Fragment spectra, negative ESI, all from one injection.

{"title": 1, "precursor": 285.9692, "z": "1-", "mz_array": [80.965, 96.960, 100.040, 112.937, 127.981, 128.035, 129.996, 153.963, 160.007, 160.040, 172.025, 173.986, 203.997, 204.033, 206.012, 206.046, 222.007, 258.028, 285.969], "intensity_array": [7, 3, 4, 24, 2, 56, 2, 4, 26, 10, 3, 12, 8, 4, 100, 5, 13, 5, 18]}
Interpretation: Losses from the precursor: SO3 to 206.012. Ranked ion formulas (unconfirmed): C6H8NO8S2-, score 0.64. If right, neutral C6H9NO8S2, [M-H]-. If C6H8NO8S2-: fragment formulas: 222.007 C6H8NO6S-, 206.012 C6H8NO5S-, 203.997 C6H6NO5S-, 173.986 C5H4NO4S-, 160.007 C5H6NO3S-, 128.035 C5H6NO3-, 112.937 HO3S2-, 100.040 C4H6NO2-, 80.965 HO3S-. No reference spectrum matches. Retention 74 s. Collision energy 30.

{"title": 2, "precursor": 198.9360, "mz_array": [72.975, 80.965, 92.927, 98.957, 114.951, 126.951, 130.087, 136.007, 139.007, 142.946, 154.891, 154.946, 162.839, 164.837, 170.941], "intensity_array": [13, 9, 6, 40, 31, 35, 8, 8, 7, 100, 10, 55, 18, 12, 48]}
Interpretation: Reads as inorganic or metal-containing ion. Retention 74 s. Collision energy 30.

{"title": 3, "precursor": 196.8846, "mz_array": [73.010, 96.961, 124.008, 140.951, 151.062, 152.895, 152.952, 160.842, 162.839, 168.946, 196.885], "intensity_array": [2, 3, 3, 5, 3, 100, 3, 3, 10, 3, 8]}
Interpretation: Reads as inorganic or metal-containing ion. Retention 74 s. Collision energy 30.

{"title": 4, "precursor": 251.0781, "z": "1-", "mz_array": [80.965, 89.024, 135.031, 161.047, 251.078], "intensity_array": [4, 5, 62, 5, 100], "assignment": ["", "C3H5O3-", "C5H3N4O-", "C7H5N4O-", "C10H11N4O4- (precursor)"]}
Interpretation: Tentatively Deoxyinosine, O=c1[nH]cnc2c1ncn2C1CC(O)C(CO)O1 (C10H12N4O4, [M-H]-). Retention 74 s. Collision energy 30.
Structure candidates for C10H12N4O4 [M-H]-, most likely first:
  Deoxyinosine, O=c1[nH]cnc2c1ncn2C1CC(O)C(CO)O1 61%
  1-[4-hydroxy-5-(hydroxymethyl)oxolan-2-yl]-7H-purin-6-one, O=c1c2[nH]cnc2ncn1C1CC(O)C(CO)O1 3%
  none of these 36%

{"title": 5, "precursor": 130.0508, "mz_array": [85.029, 87.045, 88.040, 113.024, 130.051], "intensity_array": [3, 3, 100, 2, 36], "assignment": ["", "", "C3H6NO2-", "", "C5H8NO3- (precursor)"]}
Interpretation: [M-H]- of C5H9NO3, probably N-acetylalanine, CC(=O)NC(C)C(=O)O. The spectrum may be mixed. Retention 74 s. Collision energy 30.
Structure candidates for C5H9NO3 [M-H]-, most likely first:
  N-acetylalanine, CC(=O)NC(C)C(=O)O 79%
  none of these 21%

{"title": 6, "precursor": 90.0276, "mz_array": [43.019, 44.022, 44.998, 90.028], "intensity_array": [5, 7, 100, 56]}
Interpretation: Composition C3H5O3-; not identified further. What was isolated is the M+1 isotope of that ion. Retention 74 s. Collision energy 30.

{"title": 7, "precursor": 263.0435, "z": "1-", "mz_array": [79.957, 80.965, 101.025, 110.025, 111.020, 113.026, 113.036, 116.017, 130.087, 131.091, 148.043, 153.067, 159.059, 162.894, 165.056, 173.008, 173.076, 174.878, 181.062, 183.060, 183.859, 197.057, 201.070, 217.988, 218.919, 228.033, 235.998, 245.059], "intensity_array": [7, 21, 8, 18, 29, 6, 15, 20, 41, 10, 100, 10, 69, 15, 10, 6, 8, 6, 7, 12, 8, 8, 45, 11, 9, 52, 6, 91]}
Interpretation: Composition C9H12ClN2O5-; not identified further. A better scan would help confirm this. Much of the strong signal is not assigned to this ion. Retention 75 s. Collision energy 30.

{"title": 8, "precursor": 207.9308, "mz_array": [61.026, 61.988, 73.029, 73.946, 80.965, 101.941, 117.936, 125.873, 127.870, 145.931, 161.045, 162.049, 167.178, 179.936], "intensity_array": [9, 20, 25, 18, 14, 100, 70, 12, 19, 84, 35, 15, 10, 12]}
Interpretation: Reads as inorganic or metal-containing ion. Retention 75 s. Collision energy 30.

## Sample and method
Organism or sample type: Mus musculus
Instrument: Thermo Orbitrap Exploris 120
Extract: 80% methanol-water
Treatment: saline control (gavage)
Time: 8 weeks
Dose: 0 mg/kg
Material: ileal contents
Strain: C57BL/6J
Data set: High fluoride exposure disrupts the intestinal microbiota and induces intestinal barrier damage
